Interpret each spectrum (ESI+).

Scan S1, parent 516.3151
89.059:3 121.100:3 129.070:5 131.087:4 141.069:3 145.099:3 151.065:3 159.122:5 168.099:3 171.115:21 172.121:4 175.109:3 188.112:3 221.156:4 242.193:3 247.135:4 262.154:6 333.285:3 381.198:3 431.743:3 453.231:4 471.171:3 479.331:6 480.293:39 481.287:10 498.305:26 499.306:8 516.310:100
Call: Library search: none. No formula scored well. Mass differences fit H2O to 498.305, 2 H2O to 480.293. By mass alone: 129.070 C10H9+, 89.059 C4H9O2+. Retention 286 s.

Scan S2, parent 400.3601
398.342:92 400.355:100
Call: Best ion formula, uncertain: C27H46NO+. This scan alone may not settle the call. Retention 285 s.

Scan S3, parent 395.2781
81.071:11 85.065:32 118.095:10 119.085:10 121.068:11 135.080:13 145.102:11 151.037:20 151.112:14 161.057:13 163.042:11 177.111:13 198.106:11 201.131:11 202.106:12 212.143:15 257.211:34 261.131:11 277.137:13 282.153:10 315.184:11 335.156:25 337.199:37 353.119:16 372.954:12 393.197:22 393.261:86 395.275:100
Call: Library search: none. No formula scored well. By mass alone: 151.112 C10H15O+, 119.085 C9H11+, 85.065 C5H9O+. Retention 288 s.

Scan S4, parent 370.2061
79.055:2[C6H7+] 81.070:5[C6H9+] 113.045:1 116.069:5 121.066:2 121.098:2 132.012:13[C4H6NO2S+] 133.100:5 134.028:2 147.081:5[C10H11O+] 147.116:2[C11H15+] 161.093:2 173.103:3 189.127:2[C13H17O+] 189.152:2[C13H19N+•] 191.141:2 192.033:4[C6H10NO4S+] 195.144:3 209.147:2 251.160:2 264.178:6[C16H26NS+] 306.184:2 310.185:15[C17H28NO2S+ (C2H4O2 lost)] 311.185:4 324.199:18[C18H30NO2S+ (CH2O2 lost)] 325.204:2 355.266:2 370.205:100[C19H32NO4S+ precursor]
Call: Best ion formula, uncertain: C19H32NO4S+. This scan alone may not settle the call. Confidence 0.73. Retention 285 s.

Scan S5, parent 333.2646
81.033:12[C5H5O+] 81.069:20[C6H9+] 95.046:11 99.081:8[C6H11O+] 109.102:11[C8H13+] 111.117:10[C8H15+] 113.095:14[C7H13O+] 127.112:13[C8H15O+] 128.116:8 133.104:9 135.113:11 149.096:9[C10H13O+] 149.129:12 151.107:8 151.151:19 157.087:10 179.106:9[C11H15O2+] 181.160:10 187.132:20[C10H19O3+] 189.165:9 195.139:17 199.136:17 201.149:17[C11H21O3+] 227.201:12[C14H27O2+] 279.232:100[C18H31O2+ (3 H2O lost)] 280.233:10 297.242:16[C18H33O3+ (2 H2O lost)] 298.249:13
Call: Ion formula C18H37O5+; adduct and structure open. This scan alone may not settle the call. Confidence 0.95. Retention 291 s.
Possible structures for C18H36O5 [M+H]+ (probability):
- Isophloionolic acid, O=C(O)CCCCCCCC(O)C(O)CCCCCCCCO: 0.13
- 9,10,12-trihydroxyoctadecanoic acid, CCCCCCC(O)CC(O)C(O)CCCCCCCC(=O)O: 0.04
- 9,10,13-trihydroxystearic acid, CCCCCC(O)CCC(O)C(O)CCCCCCCC(=O)O: 0.03
- something else: 0.80

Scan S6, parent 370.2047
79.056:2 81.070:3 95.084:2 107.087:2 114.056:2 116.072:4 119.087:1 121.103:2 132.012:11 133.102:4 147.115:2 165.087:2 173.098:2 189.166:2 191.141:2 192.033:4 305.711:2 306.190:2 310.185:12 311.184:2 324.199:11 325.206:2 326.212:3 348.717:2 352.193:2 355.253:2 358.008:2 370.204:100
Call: Best ion formula, uncertain: C19H32NO4S+. This scan alone may not settle the call. Retention 284 s.

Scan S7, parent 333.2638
81.069:7[C6H9+] 95.085:7[C7H11+] 113.096:13[C7H13O+] 121.104:6 123.116:19[C9H15+] 139.115:9 144.071:7 145.123:7[C8H17O2+] 159.120:8 167.140:7 169.124:7 171.134:14 173.115:8 183.133:10 185.130:7 195.132:7 199.178:7 202.156:6 206.987:7 217.145:7 223.169:7 233.227:10[C17H29+] 261.223:7[C18H29O+ (H8O4 lost)] 262.227:6 279.230:100[C18H31O2+ (3 H2O lost)] 280.231:20 280.257:9 297.244:52[C18H33O3+ (2 H2O lost)]
Call: Likely formula C18H36O5 ([M+H]+, ion C18H37O5+). Confidence 0.72. Retention 290 s.
Possible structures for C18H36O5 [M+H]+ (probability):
- Isophloionolic acid, O=C(O)CCCCCCCC(O)C(O)CCCCCCCCO: 0.15
- 9,10,12-trihydroxyoctadecanoic acid, CCCCCCC(O)CC(O)C(O)CCCCCCCC(=O)O: 0.04
- 9,10,13-trihydroxystearic acid, CCCCCC(O)CCC(O)C(O)CCCCCCCC(=O)O: 0.03
- something else: 0.78

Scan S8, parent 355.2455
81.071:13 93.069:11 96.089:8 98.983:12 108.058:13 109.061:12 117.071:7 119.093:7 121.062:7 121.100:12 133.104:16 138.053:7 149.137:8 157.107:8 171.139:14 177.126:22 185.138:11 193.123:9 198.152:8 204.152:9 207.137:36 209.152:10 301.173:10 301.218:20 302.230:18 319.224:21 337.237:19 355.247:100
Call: Ion formula C18H36NaO5+; adduct and structure open. This ion alone may not settle the call. Retention 290 s.

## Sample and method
Organism: Homo sapiens
Instrument: maXis impact HD
Preparation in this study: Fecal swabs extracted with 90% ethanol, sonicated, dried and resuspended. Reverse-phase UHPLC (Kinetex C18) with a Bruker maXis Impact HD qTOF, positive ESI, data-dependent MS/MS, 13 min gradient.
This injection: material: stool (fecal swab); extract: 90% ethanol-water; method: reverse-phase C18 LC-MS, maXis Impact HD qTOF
Data set: American Gut Phase 1 - Metabolomics
Accession: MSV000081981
